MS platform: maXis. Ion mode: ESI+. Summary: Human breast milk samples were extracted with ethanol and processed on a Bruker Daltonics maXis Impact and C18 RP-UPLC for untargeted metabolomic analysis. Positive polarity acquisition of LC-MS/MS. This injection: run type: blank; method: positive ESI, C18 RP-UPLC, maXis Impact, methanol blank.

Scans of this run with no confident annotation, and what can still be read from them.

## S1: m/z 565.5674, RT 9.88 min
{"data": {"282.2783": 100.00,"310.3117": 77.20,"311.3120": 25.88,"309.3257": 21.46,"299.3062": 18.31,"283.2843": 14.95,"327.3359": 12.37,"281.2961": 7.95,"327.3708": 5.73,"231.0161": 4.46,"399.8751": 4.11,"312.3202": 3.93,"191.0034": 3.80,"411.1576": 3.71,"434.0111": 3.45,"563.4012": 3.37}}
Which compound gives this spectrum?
[M+H]+ of C36H72N2O2; probably N-[2-(hexadecanoylamino)ethyl]octadecanamide, CCCCCCCCCCCCCCCCCC(=O)NCCNC(=O)CCCCCCCCCCCCCCC or a near isomer. Likely class: Fatty Acyls. Confidence 0.73.
Possible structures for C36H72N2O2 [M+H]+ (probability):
  N-[2-(hexadecanoylamino)ethyl]octadecanamide, CCCCCCCCCCCCCCCCCC(=O)NCCNC(=O)CCCCCCCCCCCCCCC (73%)
  none of these (27%)

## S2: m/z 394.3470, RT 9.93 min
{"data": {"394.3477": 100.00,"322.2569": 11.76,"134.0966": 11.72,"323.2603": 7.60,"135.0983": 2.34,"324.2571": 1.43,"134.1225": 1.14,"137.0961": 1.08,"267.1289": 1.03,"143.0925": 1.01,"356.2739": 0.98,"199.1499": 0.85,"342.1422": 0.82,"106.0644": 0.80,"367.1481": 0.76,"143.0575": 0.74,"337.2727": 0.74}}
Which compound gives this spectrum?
Tentative composition C28H44N+. A better scan would help confirm this. Confidence 0.88.

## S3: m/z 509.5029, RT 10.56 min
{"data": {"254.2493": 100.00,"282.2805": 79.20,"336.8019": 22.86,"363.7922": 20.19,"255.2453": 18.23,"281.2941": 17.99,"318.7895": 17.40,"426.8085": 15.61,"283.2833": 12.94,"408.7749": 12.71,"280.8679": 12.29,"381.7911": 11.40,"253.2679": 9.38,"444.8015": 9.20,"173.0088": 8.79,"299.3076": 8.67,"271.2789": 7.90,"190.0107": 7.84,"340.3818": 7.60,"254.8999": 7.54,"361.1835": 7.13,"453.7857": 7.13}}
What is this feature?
Tentative composition C32H65N2O2+. A better scan would help confirm this.

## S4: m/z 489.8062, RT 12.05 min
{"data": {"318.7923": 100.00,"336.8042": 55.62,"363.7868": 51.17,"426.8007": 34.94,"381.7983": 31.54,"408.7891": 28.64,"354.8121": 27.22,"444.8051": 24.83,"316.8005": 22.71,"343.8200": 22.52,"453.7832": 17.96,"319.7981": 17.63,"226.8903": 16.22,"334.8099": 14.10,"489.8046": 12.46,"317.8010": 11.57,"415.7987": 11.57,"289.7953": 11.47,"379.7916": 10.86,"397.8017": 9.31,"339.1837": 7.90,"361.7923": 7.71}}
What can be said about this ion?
Reads as inorganic or metal-containing ion. Confidence 0.80.

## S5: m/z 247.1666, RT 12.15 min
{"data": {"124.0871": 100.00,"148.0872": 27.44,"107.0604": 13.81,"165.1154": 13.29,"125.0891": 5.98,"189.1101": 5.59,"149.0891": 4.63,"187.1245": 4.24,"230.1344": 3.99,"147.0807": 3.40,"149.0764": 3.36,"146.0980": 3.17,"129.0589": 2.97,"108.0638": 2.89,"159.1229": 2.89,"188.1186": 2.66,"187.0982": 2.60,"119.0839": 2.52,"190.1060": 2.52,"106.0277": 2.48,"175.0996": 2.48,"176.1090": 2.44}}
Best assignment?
The ion is C12H19N6+. A better scan would help confirm this. Confidence 0.96.

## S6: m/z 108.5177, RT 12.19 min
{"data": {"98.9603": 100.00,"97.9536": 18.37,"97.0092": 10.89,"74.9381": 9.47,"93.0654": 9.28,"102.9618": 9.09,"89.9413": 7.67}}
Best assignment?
Reads as inorganic or metal-containing ion. Confidence 0.80.

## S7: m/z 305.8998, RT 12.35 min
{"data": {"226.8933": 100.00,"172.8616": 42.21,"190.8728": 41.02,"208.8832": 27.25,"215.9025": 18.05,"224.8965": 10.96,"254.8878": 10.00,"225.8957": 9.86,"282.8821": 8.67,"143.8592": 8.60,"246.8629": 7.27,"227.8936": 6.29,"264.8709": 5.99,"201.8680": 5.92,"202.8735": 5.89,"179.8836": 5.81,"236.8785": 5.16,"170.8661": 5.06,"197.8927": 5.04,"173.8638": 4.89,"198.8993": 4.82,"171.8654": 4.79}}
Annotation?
Reads as inorganic or metal-containing ion. Confidence 0.80.

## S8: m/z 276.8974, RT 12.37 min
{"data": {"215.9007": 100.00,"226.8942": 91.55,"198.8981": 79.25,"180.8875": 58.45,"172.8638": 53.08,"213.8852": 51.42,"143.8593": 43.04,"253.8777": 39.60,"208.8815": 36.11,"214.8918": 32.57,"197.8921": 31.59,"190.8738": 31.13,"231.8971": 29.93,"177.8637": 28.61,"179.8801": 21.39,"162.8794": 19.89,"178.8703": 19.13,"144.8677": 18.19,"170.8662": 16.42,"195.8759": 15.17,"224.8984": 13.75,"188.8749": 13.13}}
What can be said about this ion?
Reads as inorganic or metal-containing ion. Confidence 0.80.

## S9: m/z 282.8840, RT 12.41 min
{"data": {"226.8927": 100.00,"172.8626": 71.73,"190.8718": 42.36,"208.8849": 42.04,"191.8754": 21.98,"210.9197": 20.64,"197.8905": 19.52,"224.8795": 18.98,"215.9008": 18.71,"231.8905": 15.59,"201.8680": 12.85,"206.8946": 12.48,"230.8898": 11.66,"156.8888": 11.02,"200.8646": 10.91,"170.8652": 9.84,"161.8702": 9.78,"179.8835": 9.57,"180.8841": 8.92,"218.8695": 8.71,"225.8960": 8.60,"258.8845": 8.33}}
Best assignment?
Reads as inorganic or metal-containing ion. Confidence 0.65.

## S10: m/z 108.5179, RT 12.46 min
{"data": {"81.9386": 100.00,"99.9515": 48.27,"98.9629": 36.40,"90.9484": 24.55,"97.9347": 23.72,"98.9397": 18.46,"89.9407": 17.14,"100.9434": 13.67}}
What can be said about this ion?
Reads as inorganic or metal-containing ion. Confidence 0.80.
